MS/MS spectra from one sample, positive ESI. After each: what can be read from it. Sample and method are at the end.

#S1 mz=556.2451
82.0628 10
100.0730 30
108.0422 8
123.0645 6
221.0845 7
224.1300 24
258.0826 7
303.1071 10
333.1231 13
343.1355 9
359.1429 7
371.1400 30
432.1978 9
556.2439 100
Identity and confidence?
By mass alone: 123.0645 C4H11O4+. It comes off at 3.0 min.

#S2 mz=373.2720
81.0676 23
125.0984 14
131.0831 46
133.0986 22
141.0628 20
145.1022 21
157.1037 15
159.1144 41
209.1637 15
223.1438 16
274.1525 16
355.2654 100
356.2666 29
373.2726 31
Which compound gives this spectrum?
Composition C24H37O3+; not identified further. This scan alone may not settle the call. Some main peaks are unassigned, so the spectrum may be mixed. It comes off at 3.0 min.

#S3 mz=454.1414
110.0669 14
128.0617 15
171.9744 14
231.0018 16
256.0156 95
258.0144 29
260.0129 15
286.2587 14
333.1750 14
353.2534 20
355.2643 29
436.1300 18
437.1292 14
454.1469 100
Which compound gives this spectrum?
Mass differences fit H2O to 436.1300. It comes off at 3.0 min.

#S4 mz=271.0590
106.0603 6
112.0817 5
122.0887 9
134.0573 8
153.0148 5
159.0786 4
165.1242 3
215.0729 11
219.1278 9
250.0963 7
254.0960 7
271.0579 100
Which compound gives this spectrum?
Tentative composition C15H11O5+. This scan alone may not settle the call. It comes off at 3.0 min.

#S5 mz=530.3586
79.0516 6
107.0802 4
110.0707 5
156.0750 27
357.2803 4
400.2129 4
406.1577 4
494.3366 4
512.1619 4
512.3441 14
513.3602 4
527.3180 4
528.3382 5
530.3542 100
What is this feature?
Ion C30H48N3O5+, likely [M+H]+ of C30H47N3O5; structure open. It comes off at 3.1 min.
Peak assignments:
- m/z 530.3542 C30H48N3O5+ precursor
- m/z 512.3441 C30H46N3O4+ (loss of H2O)
- m/z 156.0750 C6H10N3O2+
- m/z 110.0707 C5H8N3+
- m/z 107.0802 C3H11N2O2+

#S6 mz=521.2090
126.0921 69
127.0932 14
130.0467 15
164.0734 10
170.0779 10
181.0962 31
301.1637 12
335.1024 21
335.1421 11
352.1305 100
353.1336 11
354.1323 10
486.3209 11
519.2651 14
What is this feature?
No confident match or formula. It comes off at 3.2 min.

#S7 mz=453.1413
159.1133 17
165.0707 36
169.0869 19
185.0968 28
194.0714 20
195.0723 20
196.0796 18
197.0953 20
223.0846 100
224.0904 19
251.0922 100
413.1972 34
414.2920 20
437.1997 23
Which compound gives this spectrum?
Composition C22H22ClN6O3+; not identified further. This scan alone may not settle the call. It comes off at 3.2 min.

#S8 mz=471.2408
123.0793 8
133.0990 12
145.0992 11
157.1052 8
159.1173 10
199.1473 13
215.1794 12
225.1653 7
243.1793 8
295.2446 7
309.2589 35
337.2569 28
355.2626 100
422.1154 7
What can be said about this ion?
Ion C24H39O7S+, likely [M+H]+ of C24H38O7S; structure open. Some main peaks are unassigned, so the spectrum may be mixed. It comes off at 3.2 min.

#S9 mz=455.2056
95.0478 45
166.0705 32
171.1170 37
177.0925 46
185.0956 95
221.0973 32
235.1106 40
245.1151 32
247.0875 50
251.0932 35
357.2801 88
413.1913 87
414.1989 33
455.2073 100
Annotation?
Unknown. It comes off at 3.2 min.

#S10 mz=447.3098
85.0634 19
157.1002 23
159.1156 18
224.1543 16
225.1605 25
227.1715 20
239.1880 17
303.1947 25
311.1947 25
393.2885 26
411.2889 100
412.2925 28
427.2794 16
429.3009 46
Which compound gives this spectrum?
Tentative composition C27H43O5+. Some main peaks are unassigned, so the spectrum may be mixed. It comes off at 3.3 min.

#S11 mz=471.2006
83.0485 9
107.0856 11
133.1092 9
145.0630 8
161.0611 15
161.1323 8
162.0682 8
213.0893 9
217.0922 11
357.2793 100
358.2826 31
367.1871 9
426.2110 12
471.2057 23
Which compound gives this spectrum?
Tentative composition C26H31O8+. Some main peaks are unassigned, so the spectrum may be mixed. It comes off at 3.4 min.

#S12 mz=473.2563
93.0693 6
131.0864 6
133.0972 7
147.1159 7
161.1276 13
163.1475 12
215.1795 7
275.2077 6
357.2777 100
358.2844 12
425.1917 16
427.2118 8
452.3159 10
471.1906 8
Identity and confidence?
Ion C24H41O7S+, likely [M+H]+ of C24H40O7S; structure open. Some main peaks are unassigned, so the spectrum may be mixed. It comes off at 3.4 min.

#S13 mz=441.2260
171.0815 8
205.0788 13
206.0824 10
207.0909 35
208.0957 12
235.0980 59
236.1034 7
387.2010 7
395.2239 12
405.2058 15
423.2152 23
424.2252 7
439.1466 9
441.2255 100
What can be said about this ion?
Not annotated. It comes off at 3.5 min.

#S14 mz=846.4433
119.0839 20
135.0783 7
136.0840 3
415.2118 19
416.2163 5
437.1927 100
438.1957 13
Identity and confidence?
[2M+NH4]+ of C24H30O6; a weak lead is Dimethyldibenzylidene sorbitol, Cc1ccc(C2OC3COC(c4ccc(C)c(C)c4)OC3C(C(O)CO)O2)cc1C or something close to it. Another ion of the same compound would help confirm this. It comes off at 4.0 min.
Peak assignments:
- m/z 437.1927 C26H29O6+
- m/z 415.2118 C27H29NO3+•
- m/z 119.0839 C9H11+

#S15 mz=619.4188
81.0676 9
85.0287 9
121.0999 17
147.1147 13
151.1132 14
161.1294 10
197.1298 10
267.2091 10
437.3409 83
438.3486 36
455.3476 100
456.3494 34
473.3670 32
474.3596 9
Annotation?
[M+H]+ of C36H58O8; a weak lead is Prosapogenin D, CC1OC(OC2CCC3(C)C(CCC4(C)C3C=CC3=C5CC(C)(C)CCC5(CO)C(O)CC34C)C2(C)CO)C(O)C(O)C1O or something close to it. It comes off at 4.1 min.

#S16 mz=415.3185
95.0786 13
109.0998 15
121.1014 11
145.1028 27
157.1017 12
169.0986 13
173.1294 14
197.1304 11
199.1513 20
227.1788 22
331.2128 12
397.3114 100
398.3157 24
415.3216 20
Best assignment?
Composition C27H43O3+; not identified further. This scan alone may not settle the call. It comes off at 4.3 min.

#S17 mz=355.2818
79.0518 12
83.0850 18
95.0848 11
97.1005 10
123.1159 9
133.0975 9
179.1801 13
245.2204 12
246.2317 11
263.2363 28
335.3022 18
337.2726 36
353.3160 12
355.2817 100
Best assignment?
Composition C21H39O4+; not identified further. This scan alone may not settle the call. It comes off at 4.5 min.

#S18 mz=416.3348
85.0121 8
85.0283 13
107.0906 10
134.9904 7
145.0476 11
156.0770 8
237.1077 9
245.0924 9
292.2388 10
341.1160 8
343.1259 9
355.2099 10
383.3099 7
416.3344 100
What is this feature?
Tentative composition C23H46NO5+. This scan alone may not settle the call. It comes off at 4.5 min.

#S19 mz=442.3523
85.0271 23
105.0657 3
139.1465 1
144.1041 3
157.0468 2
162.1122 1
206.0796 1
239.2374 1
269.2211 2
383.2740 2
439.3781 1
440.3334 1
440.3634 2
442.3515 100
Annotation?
Tentative composition C25H48NO5+. It comes off at 4.7 min.
Peak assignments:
- m/z 442.3515 C25H48NO5+ precursor
- m/z 162.1122 C7H16NO3+
- m/z 139.1465 C10H19+
- m/z 85.0271 C4H5O2+

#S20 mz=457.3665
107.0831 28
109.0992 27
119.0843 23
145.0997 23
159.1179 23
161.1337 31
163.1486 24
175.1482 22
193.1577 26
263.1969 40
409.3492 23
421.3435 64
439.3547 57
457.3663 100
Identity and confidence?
Composition C30H49O3+; not identified further. It comes off at 4.7 min.

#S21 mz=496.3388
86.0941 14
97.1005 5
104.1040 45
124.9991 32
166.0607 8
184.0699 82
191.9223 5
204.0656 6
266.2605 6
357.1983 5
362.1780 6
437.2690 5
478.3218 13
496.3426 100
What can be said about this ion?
By mass alone: 97.1005 C7H13+. It comes off at 4.8 min.

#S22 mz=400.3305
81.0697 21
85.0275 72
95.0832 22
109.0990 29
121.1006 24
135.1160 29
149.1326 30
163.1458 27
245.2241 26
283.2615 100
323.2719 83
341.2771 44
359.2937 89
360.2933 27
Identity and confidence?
By mass alone: 135.1160 C10H15+, 121.1006 C9H13+, 85.0275 C4H5O2+, 81.0697 C6H9+. It comes off at 5.2 min.

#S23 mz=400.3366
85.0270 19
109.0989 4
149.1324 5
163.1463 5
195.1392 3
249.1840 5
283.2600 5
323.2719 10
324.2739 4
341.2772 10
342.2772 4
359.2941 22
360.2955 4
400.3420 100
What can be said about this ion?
Not annotated. It comes off at 5.3 min.

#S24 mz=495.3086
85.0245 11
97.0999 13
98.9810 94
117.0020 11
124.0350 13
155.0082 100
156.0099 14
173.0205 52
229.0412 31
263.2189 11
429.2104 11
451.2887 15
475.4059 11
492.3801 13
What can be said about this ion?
Tentative composition C24H48O8P+. This scan alone may not settle the call. Some main peaks are unassigned, so the spectrum may be mixed. It comes off at 5.3 min.

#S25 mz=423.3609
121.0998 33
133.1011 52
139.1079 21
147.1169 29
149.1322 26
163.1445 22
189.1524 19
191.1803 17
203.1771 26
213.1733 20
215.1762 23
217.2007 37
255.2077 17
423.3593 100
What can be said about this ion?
Composition C30H47O+; not identified further. It comes off at 5.6 min.

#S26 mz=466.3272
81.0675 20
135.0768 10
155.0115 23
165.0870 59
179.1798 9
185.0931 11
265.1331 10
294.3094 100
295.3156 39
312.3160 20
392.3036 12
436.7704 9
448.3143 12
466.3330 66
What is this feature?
Mass differences fit H2O to 448.3143. It comes off at 5.6 min.

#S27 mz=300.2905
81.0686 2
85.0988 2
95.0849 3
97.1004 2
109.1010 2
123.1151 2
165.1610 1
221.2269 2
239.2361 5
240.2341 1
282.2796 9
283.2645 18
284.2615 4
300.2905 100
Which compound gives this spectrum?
Mass differences fit H2O to 282.2796. By mass alone: 97.1004 C7H13+, 95.0849 C7H11+. It comes off at 5.8 min.

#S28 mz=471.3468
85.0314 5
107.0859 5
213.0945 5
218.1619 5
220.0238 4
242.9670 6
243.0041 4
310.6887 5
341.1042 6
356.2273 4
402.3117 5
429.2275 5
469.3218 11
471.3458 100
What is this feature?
Tentative composition C30H47O4+. This scan alone may not settle the call. It comes off at 5.8 min.

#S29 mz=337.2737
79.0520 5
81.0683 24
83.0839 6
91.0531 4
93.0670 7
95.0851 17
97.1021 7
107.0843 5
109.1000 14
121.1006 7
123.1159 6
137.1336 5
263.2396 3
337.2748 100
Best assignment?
By mass alone: 123.1159 C9H15+, 121.1006 C9H13+, 109.1000 C8H13+, 107.0843 C8H11+, 95.0851 C7H11+, 91.0531 C7H7+. Often a marker: 91.0531 (benzyl or tropylium); isomers are possible. It comes off at 5.9 min.

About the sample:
Species: Homo sapiens
Acquired on: maXis
Study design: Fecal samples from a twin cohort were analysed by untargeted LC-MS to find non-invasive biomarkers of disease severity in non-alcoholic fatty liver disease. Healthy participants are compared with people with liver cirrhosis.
Material: feces
Extract: methanol-water (1:1)
Clinical group: liver cirrhosis
Method: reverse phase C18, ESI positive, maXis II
Study: twin study
